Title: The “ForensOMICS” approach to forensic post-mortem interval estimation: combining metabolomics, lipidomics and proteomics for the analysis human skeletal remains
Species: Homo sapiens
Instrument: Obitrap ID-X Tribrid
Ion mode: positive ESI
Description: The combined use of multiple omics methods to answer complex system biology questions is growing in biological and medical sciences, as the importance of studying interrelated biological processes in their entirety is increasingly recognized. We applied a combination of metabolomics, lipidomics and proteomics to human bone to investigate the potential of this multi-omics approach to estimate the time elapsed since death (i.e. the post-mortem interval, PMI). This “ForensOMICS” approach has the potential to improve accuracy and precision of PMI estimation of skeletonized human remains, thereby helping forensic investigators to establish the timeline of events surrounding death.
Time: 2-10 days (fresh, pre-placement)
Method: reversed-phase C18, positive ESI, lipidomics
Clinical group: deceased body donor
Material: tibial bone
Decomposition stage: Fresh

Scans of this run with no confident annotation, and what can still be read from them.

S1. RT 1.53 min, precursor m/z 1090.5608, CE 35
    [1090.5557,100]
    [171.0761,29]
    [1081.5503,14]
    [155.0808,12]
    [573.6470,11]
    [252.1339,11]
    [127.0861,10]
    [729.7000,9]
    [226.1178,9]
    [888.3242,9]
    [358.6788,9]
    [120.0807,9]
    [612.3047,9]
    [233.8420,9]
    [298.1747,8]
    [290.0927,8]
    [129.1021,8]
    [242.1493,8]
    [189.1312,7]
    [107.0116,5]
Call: By mass alone: 171.0761 C7H11N2O3+, 155.0808 C7H11N2O2+, 129.1021 C6H13N2O+, 127.0861 C6H11N2O+, 120.0807 C8H10N+. Formula: undetermined. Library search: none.

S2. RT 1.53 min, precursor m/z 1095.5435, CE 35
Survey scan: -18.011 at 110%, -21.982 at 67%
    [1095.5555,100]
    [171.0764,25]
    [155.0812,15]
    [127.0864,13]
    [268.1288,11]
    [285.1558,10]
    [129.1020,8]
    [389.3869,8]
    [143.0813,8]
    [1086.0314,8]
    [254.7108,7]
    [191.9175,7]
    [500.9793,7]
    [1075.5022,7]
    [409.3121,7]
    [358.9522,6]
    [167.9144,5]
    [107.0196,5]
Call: By mass alone: 171.0764 C7H11N2O3+, 155.0812 C7H11N2O2+, 143.0813 C6H11N2O2+, 129.1020 C6H13N2O+, 127.0864 C6H11N2O+. Formula: undetermined. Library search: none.

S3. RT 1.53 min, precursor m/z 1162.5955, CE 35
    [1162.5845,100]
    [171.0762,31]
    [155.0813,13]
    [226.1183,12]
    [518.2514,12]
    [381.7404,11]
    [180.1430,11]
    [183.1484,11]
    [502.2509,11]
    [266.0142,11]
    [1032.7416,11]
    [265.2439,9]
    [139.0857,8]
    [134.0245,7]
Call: By mass alone: 171.0762 C7H11N2O3+, 155.0813 C7H11N2O2+. Formula: undetermined. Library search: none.

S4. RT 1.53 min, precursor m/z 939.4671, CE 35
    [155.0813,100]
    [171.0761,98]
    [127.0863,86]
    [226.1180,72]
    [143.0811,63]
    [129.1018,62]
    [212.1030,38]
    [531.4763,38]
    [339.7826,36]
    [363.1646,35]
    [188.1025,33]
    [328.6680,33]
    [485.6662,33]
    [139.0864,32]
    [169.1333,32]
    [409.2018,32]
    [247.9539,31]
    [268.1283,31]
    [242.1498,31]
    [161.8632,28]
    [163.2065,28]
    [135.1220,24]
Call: By mass alone: 171.0761 C7H11N2O3+, 169.1333 C9H17N2O+, 155.0813 C7H11N2O2+, 143.0811 C6H11N2O2+, 139.0864 C7H11N2O+, 129.1018 C6H13N2O+, 127.0863 C6H11N2O+. Formula: undetermined. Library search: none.

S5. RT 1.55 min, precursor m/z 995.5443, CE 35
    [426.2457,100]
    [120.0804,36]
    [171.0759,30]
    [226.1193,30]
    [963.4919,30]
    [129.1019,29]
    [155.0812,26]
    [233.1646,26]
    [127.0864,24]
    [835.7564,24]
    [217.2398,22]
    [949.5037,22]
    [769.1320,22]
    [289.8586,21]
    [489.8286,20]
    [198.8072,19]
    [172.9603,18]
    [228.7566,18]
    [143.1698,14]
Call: By mass alone: 171.0759 C7H11N2O3+, 155.0812 C7H11N2O2+, 129.1019 C6H13N2O+, 127.0864 C6H11N2O+, 120.0804 C8H10N+. Formula: undetermined. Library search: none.

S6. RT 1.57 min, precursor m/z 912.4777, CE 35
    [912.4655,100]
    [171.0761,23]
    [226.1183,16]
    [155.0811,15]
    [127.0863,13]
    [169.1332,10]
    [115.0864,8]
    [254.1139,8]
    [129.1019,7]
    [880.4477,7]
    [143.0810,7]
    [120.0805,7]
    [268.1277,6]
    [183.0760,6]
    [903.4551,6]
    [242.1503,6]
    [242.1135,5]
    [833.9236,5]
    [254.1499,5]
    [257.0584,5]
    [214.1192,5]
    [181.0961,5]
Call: Losses from the precursor: CH4O to 880.4477. By mass alone: 171.0761 C7H11N2O3+, 169.1332 C9H17N2O+, 155.0811 C7H11N2O2+, 143.0810 C6H11N2O2+, 129.1019 C6H13N2O+, 127.0863 C6H11N2O+, 120.0805 C8H10N+, 115.0864 C5H11N2O+. Formula: undetermined. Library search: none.

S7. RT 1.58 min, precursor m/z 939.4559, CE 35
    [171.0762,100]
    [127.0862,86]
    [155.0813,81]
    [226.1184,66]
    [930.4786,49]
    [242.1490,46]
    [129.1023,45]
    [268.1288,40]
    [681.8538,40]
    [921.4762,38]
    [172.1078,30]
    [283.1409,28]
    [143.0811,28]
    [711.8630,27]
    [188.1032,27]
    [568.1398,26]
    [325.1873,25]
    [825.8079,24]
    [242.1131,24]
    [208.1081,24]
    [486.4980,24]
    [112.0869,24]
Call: By mass alone: 172.1078 C7H14N3O2+, 171.0762 C7H11N2O3+, 155.0813 C7H11N2O2+, 143.0811 C6H11N2O2+, 129.1023 C6H13N2O+, 127.0862 C6H11N2O+, 112.0869 C5H10N3+. Formula: undetermined. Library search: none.

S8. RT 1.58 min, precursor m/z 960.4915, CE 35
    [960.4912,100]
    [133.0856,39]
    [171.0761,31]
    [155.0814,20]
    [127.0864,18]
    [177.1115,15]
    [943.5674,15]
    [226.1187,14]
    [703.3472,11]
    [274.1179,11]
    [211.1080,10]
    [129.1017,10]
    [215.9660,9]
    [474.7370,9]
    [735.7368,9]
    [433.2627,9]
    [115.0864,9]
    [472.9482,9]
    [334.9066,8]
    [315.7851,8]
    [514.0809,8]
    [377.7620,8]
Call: By mass alone: 171.0761 C7H11N2O3+, 155.0814 C7H11N2O2+, 133.0856 C6H13O3+, 129.1017 C6H13N2O+, 127.0864 C6H11N2O+, 115.0864 C5H11N2O+. Formula: undetermined. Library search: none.

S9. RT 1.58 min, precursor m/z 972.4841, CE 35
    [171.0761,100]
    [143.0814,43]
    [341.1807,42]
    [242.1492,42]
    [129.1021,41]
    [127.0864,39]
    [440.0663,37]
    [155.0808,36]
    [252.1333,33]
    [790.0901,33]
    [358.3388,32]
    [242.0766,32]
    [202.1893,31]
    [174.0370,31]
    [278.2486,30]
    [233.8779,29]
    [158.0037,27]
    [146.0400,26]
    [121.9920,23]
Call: By mass alone: 171.0761 C7H11N2O3+, 155.0808 C7H11N2O2+, 143.0814 C6H11N2O2+, 129.1021 C6H13N2O+, 127.0864 C6H11N2O+. Formula: undetermined. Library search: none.

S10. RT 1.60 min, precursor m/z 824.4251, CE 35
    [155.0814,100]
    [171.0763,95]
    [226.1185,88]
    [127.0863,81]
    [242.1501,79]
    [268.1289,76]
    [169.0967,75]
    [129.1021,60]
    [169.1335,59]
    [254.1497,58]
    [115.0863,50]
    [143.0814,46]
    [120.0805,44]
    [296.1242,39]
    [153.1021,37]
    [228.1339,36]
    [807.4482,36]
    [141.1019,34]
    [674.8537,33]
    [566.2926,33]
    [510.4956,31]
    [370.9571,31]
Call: By mass alone: 171.0763 C7H11N2O3+, 169.1335 C9H17N2O+, 169.0967 C8H13N2O2+, 155.0814 C7H11N2O2+, 153.1021 C8H13N2O+, 143.0814 C6H11N2O2+, 141.1019 C7H13N2O+, 129.1021 C6H13N2O+, 127.0863 C6H11N2O+, 120.0805 C8H10N+, 115.0863 C5H11N2O+. Formula: undetermined. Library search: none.

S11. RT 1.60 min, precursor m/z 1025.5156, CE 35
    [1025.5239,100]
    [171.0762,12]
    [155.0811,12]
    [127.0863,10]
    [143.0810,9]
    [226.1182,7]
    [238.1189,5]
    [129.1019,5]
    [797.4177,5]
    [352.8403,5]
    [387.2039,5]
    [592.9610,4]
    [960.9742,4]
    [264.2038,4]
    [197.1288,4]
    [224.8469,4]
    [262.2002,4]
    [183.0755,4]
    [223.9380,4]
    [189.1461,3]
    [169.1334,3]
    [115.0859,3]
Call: By mass alone: 171.0762 C7H11N2O3+, 169.1334 C9H17N2O+, 155.0811 C7H11N2O2+, 143.0810 C6H11N2O2+, 129.1019 C6H13N2O+, 127.0863 C6H11N2O+, 115.0859 C5H11N2O+. Formula: undetermined. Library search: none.

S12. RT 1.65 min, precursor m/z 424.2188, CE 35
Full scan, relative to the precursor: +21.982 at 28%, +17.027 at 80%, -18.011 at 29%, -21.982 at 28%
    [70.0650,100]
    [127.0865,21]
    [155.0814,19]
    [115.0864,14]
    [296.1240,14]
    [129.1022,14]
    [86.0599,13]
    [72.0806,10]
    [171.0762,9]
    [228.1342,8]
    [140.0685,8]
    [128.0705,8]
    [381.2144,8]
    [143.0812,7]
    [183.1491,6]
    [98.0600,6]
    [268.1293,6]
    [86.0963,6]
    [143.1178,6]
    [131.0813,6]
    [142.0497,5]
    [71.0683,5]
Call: Tentative composition C19H30N5O6+. Estimated probability 0.80.
Peak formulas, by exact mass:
- 296.1240 = C13H18N3O5+ (C6H12N2O lost)
- 268.1293 = C12H18N3O4+ (C7H12N2O2 lost)
- 228.1342 = C10H18N3O3+ (C9H12N2O3 lost)
- 183.1491 = C10H19N2O+
- 171.0762 = C7H11N2O3+
- 155.0814 = C7H11N2O2+
- 143.1178 = C7H15N2O+
- 143.0812 = C6H11N2O2+
- 142.0497 = C6H8NO3+
- 131.0813 = C5H11N2O2+
- 129.1022 = C6H13N2O+
- 128.0705 = C6H10NO2+
- 127.0865 = C6H11N2O+
- 115.0864 = C5H11N2O+
- 98.0600 = C5H8NO+
- 86.0963 = C5H12N+
- 86.0599 = C4H8NO+
- 72.0806 = C4H10N+
- 70.0650 = C4H8N+
Structure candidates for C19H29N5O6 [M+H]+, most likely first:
- O=C(NCC(=O)N1CCCC1C(=O)NCC(=O)N1CCCC1C(=O)O)C1CCCN1: 7%
- NCC(=O)N1CCCC1C(=O)N1CCCC1C(=O)N1CCCC1C(=O)NCC(=O)O: 4%
- something else: 89%

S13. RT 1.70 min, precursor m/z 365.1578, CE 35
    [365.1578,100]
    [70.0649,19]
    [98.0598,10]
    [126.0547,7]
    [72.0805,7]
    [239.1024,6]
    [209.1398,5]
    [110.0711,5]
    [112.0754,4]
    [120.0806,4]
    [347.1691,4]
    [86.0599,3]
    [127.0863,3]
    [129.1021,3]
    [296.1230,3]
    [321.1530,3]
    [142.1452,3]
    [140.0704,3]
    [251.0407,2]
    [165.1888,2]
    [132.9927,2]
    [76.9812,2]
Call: By mass alone: 140.0704 C7H10NO2+, 129.1021 C6H13N2O+, 127.0863 C6H11N2O+, 126.0547 C6H8NO2+, 120.0806 C8H10N+, 112.0754 C6H10NO+, 110.0711 C5H8N3+, 98.0598 C5H8NO+, 86.0599 C4H8NO+, 72.0805 C4H10N+, 70.0649 C4H8N+. Formula: undetermined. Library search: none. The spectrum may be mixed.

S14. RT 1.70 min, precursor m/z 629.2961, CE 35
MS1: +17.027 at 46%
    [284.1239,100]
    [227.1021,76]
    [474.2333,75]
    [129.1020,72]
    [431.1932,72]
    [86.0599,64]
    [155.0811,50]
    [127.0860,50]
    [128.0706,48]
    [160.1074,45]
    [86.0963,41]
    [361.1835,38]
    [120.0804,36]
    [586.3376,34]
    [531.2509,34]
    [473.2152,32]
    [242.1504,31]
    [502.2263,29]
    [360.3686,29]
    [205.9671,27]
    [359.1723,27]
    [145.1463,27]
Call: By mass alone: 160.1074 C6H14N3O2+, 155.0811 C7H11N2O2+, 129.1020 C6H13N2O+, 128.0706 C6H10NO2+, 127.0860 C6H11N2O+, 120.0804 C8H10N+, 86.0963 C5H12N+, 86.0599 C4H8NO+. Formula: undetermined. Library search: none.

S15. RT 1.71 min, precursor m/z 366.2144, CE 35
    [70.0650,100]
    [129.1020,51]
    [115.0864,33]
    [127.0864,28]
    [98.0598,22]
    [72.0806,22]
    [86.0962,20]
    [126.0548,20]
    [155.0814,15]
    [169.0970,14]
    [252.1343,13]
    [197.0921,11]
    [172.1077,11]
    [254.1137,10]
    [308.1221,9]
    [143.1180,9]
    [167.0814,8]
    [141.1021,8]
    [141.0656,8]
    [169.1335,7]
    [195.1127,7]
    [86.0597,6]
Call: By mass alone: 172.1077 C7H14N3O2+, 169.1335 C9H17N2O+, 169.0970 C8H13N2O2+, 167.0814 C8H11N2O2+, 155.0814 C7H11N2O2+, 143.1180 C7H15N2O+, 141.1021 C7H13N2O+, 141.0656 C6H9N2O2+, 129.1020 C6H13N2O+, 127.0864 C6H11N2O+, 126.0548 C6H8NO2+, 115.0864 C5H11N2O+, 98.0598 C5H8NO+, 86.0962 C5H12N+, 86.0597 C4H8NO+, 72.0806 C4H10N+, 70.0650 C4H8N+. Formula: undetermined. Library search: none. The spectrum may be mixed.

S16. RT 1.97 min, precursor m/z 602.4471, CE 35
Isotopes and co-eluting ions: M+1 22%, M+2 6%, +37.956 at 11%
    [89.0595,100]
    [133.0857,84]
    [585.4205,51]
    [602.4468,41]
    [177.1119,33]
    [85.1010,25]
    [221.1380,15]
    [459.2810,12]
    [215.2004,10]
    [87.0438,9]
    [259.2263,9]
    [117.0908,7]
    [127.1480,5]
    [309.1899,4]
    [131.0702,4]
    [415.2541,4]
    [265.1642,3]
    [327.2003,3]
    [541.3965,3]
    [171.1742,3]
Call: Tentatively CCCCCCCCCOCCOCCOCCOCCOCCOCCOCCOCCOCCOCCO (C29H60O11, [M+NH4]+). Class: Organooxygen compounds. Estimated probability 0.63.
Peak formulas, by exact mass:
- 602.4468 = precursor
- 585.4205 = C29H61O11+ (NH3 lost)
- 259.2263 = C15H31O3+
- 221.1380 = C10H21O5+
- 215.2004 = C13H27O2+
- 177.1119 = C8H17O4+
- 133.0857 = C6H13O3+
- 127.1480 = C9H19+
- 117.0908 = C6H13O2+
- 89.0595 = C4H9O2+
- 87.0438 = C4H7O2+
- 85.1010 = C6H13+
Structure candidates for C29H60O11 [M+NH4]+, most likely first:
- CCCCCCCCCOCCOCCOCCOCCOCCOCCOCCOCCOCCOCCO: 63%
- something else: 37%

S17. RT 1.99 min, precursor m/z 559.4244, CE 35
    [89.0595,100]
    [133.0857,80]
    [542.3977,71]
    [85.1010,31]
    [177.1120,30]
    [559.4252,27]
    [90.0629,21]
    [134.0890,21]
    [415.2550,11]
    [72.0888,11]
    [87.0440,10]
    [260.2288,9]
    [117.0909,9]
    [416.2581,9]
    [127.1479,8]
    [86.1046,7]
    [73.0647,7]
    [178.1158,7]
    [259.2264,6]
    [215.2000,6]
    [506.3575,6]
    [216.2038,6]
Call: Ion C27H60NO10+, likely [M+NH4]+ of C27H56O10; structure open. The selected precursor is its M+1 isotope peak. Estimated probability 0.73.

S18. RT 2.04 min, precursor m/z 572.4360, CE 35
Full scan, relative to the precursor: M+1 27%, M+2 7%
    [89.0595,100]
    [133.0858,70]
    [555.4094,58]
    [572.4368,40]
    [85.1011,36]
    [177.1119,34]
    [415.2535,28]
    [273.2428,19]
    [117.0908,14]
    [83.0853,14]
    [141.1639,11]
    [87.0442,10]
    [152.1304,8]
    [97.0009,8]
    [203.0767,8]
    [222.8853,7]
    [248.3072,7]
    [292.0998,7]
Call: Tentatively CCCCCCCCCCOCCOCCOCCOCCOCCOCCOCCOCCOCCO or a related isomer (C28H58O10, [M+NH4]+). Class: Organooxygen compounds. Estimated probability 0.54.
Peak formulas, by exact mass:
- 572.4368 = precursor
- 555.4094 = C28H59O10+ (NH3 lost)
- 415.2535 = C18H39O10+ (C10H23N lost)
- 273.2428 = C16H33O3+
- 177.1119 = C8H17O4+
- 141.1639 = C10H21+
- 133.0858 = C6H13O3+
- 117.0908 = C6H13O2+
- 89.0595 = C4H9O2+
- 87.0442 = C4H7O2+
- 85.1011 = C6H13+
- 83.0853 = C6H11+
Structure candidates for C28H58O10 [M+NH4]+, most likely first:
- CCCCCCCCCCOCCOCCOCCOCCOCCOCCOCCOCCOCCO: 54%
- CC(C)CCCCCCCOCCOCCOCCOCCOCCOCCOCCOCCOCCO: 4%
- something else: 42%

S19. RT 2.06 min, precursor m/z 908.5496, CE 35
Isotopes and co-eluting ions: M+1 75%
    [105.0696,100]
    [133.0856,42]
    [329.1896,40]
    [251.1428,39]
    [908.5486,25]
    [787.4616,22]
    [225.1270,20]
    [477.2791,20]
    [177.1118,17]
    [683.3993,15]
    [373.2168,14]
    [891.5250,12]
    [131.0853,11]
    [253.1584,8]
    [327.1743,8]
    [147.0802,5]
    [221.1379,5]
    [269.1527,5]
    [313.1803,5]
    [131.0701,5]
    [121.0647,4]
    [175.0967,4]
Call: By mass alone: 133.0856 C6H13O3+, 131.0853 C10H11+, 105.0696 C8H9+. Formula: undetermined. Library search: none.

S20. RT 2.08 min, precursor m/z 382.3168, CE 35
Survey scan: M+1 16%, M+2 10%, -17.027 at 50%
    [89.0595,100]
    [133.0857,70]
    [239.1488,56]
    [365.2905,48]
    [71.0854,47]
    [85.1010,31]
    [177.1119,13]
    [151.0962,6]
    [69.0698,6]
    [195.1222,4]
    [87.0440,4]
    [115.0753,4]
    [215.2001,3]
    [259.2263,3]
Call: Losses from the precursor: NH3 to 365.2905. By mass alone: 151.0962 C6H15O4+, 133.0857 C6H13O3+, 89.0595 C4H9O2+, 85.1010 C6H13+, 71.0854 C5H11+, 69.0698 C5H9+. Formula: undetermined. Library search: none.

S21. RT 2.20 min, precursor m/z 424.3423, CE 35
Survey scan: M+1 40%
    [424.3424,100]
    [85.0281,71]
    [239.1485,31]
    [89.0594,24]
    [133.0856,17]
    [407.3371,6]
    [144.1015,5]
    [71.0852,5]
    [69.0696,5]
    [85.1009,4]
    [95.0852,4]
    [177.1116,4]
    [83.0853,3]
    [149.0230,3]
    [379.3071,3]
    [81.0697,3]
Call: By mass alone: 144.1015 C7H14NO2+, 133.0856 C6H13O3+, 95.0852 C7H11+, 89.0594 C4H9O2+, 85.1009 C6H13+, 85.0281 C4H5O2+, 71.0852 C5H11+, 69.0696 C5H9+. Formula: undetermined. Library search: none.

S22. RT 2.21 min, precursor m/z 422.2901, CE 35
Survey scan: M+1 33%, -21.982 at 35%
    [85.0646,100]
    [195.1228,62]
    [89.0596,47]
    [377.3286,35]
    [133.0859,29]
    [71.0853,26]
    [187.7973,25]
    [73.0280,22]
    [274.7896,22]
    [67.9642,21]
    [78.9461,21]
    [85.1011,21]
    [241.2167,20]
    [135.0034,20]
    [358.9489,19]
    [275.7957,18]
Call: Tentative composition C24H40NO5+. Estimated probability 0.75.
Peak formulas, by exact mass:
- 241.2167 = C15H29O2+ (C9H11NO3 lost)
- 195.1228 = C8H19O5+
- 85.1011 = C6H13+
- 85.0646 = C5H9O+
- 73.0280 = C3H5O2+
- 71.0853 = C5H11+
